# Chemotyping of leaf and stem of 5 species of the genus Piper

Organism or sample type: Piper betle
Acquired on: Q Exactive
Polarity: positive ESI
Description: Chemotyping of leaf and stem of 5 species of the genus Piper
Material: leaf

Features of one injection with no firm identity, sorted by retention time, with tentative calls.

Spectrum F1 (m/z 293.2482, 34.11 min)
m/z 67.055 | i 485 | annotation C5H7+; m/z 81.071 | i 820 | annotation C6H9+;
m/z 95.086 | i 1000 | annotation C7H11+; m/z 101.060 | i 312 | annotation C5H9O2+;
m/z 109.102 | i 525 | annotation C8H13+; m/z 123.117 | i 358 | annotation C9H15+;
m/z 137.133 | i 212 | annotation C10H17+; m/z 243.211 | i 188 | annotation C18H27+ (loss of CH6O2);
m/z 261.221 | i 154 | annotation C18H29O+ (loss of CH4O); m/z 293.248 | i 485 | annotation C19H33O2+ precursor
-> Tentatively the lipid FA 18:3 methyl ester (C19H32O2, [M+H]+).

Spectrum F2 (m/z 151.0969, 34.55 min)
m/z 87.005 | i 57; m/z 89.060 | i 1000 | annotation C4H9O2+ (*CCOCCO);
m/z 100.025 | i 104; m/z 107.071 | i 34;
m/z 110.009 | i 47; m/z 128.020 | i 259;
m/z 146.030 | i 36
-> Likely Triethylene glycol, OCCOCCOCCO (C6H14O4, [M+H]+). Class: Organooxygen compounds.
Structure candidates for C6H14O4 [M+H]+, most likely first: 79% Triethylene glycol, OCCOCCOCCO; 21% other

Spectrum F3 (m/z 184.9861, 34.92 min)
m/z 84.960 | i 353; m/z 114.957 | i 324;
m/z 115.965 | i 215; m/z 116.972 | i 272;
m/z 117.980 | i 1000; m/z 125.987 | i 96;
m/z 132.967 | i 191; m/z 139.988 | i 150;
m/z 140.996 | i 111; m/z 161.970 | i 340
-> Likely inorganic or metal-containing ion.

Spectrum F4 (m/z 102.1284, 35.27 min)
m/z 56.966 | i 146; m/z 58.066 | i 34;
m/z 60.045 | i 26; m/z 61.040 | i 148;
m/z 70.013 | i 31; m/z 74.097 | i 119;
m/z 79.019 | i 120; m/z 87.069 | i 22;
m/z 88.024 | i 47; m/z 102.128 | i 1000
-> Ion formula probably C6H16N+.

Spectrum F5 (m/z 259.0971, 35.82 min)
m/z 119.086 | i 58 | annotation C9H11+; m/z 123.117 | i 38;
m/z 159.118 | i 39 | annotation C12H15+ (loss of C3O4); m/z 161.060 | i 204 | annotation C10H9O2+ (loss of C5H6O2);
m/z 171.081 | i 41 | annotation C12H11O+ (loss of C3H4O3); m/z 175.148 | i 151;
m/z 199.076 | i 68 | annotation C13H11O2+ (loss of C2H4O2); m/z 216.079 | i 48 | annotation C13H12O3+•;
m/z 231.102 | i 299 | annotation C14H15O3+ (loss of CO); m/z 259.097 | i 1000 | annotation C15H15O4+ precursor
-> Likely Yangonin, COc1ccc(C=Cc2cc(OC)cc(=O)o2)cc1 or a close isomer (C15H14O4, [M+H]+).
Structure candidates for C15H14O4 [M+H]+, most likely first: 46% Yangonin, COc1ccc(C=Cc2cc(OC)cc(=O)o2)cc1; 3% 4-methoxy-6-[(E)-2-(2-methoxyphenyl)ethenyl]pyran-2-one, COc1cc(C=Cc2ccccc2OC)oc(=O)c1; 51% other

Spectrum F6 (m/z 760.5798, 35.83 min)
m/z 87.045 | i 105 | annotation C4H7O2+; m/z 89.060 | i 1000 | annotation C4H9O2+;
m/z 131.071 | i 44 | annotation C6H11O3+; m/z 133.086 | i 662 | annotation C6H13O3+;
m/z 177.112 | i 202 | annotation C8H17O4+; m/z 547.333 | i 259 | annotation C24H51O13+;
m/z 760.580 | i 214 | annotation C38H82NO13+ precursor
-> Likely formula C38H78O13 ([M+NH4]+, ion C38H82NO13+). Class: Organooxygen compounds.
Structure candidates for C38H78O13 [M+NH4]+, most likely first: 36% CCCCCCCCCCCCCCOCCOCCOCCOCCOCCOCCOCCOCCOCCOCCOCCOCCO; 3% CCCCCCCCCCCCC(C)OCCOCCOCCOCCOCCOCCOCCOCCOCCOCCOCCOCCO (in silico); 61% other

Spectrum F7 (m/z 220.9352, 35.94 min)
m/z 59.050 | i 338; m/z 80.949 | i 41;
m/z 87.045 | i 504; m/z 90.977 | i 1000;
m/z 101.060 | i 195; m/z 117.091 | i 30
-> No confident match or formula.

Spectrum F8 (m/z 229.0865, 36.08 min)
m/z 131.049 | i 105 | annotation C9H7O+ (loss of C5H6O2); m/z 141.070 | i 26 | annotation C11H9+ (loss of C3H4O3);
m/z 163.965 | i 30; m/z 164.967 | i 36;
m/z 169.065 | i 33 | annotation C12H9O+ (loss of C2H4O2); m/z 183.080 | i 20 | annotation C13H11O+ (loss of CH2O2);
m/z 186.067 | i 29 | annotation C12H10O2+•; m/z 201.092 | i 182 | annotation C13H13O2+ (loss of CO);
m/z 211.076 | i 17 | annotation C14H11O2+ (loss of H2O); m/z 229.086 | i 1000 | annotation C14H13O3+ precursor
-> [M+H]+ of C14H12O3; best candidate, uncertain: Desmethoxyyangonin, COc1cc(C=Cc2ccccc2)oc(=O)c1. Class: Kavalactones.
Structure candidates for C14H12O3 [M+H]+, most likely first: 56% Desmethoxyyangonin, COc1cc(C=Cc2ccccc2)oc(=O)c1; 44% other
